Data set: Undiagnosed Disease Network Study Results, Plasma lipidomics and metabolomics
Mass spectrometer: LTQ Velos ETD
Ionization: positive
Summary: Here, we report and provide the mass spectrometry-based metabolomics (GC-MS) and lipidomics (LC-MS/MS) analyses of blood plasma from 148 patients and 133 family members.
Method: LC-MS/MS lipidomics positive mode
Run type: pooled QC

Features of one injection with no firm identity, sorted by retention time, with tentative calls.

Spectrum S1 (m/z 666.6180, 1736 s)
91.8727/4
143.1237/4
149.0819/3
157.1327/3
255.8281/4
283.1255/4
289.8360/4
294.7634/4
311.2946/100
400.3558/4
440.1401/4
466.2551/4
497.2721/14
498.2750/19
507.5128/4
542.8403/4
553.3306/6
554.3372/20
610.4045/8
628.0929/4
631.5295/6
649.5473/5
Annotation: Likely the lipid CE 18:2 (C45H76O2, [M+NH4]+). A better scan would help confirm this.

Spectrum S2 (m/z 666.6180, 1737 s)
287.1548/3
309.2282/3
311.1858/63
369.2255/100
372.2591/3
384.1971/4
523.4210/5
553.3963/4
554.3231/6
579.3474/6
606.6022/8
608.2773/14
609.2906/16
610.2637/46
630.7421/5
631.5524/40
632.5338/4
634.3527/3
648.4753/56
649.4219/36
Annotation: Ion formula probably C45H80NO2+. A better scan would help confirm this. Some main peaks are unassigned, so the spectrum may be mixed.

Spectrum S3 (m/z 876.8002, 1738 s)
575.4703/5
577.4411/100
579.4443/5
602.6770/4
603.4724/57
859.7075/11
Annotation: The ion is C55H106NO6+. A better scan would help confirm this. Some main peaks are unassigned, so the spectrum may be mixed.

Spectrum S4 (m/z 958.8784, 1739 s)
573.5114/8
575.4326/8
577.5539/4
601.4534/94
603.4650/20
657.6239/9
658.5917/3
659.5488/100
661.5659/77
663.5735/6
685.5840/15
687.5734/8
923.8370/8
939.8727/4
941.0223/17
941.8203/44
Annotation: Ion formula probably C61H116NO6+.

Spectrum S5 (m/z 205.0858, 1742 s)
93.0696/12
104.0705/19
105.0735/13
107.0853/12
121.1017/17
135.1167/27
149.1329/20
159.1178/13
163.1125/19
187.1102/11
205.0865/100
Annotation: The ion is C12H13O3+. A better scan would help confirm this.

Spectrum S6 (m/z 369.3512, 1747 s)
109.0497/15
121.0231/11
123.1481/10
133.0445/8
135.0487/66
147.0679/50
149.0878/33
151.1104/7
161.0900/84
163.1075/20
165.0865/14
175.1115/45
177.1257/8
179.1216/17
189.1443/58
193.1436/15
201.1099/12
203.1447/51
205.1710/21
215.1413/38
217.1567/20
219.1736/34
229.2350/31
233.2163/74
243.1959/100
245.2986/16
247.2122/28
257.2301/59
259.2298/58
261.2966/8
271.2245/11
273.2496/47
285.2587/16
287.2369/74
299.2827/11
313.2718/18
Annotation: The ion is C27H45+. A better scan would help confirm this. Some main peaks are unassigned, so the spectrum may be mixed.

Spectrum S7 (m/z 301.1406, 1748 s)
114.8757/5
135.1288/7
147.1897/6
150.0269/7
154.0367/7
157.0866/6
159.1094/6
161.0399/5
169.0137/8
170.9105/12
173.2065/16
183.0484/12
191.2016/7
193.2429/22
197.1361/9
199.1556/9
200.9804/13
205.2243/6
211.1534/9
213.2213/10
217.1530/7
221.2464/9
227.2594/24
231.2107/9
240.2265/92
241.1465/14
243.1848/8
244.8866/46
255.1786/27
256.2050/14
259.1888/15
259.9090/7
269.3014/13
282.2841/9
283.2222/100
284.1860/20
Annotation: Ion formula probably C16H22NaO4+. A better scan would help confirm this. Some main peaks are unassigned, so the spectrum may be mixed.

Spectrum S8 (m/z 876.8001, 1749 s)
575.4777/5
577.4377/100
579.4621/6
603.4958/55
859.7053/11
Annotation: The ion is C55H106NO6+. A better scan would help confirm this. Some main peaks are unassigned, so the spectrum may be mixed.
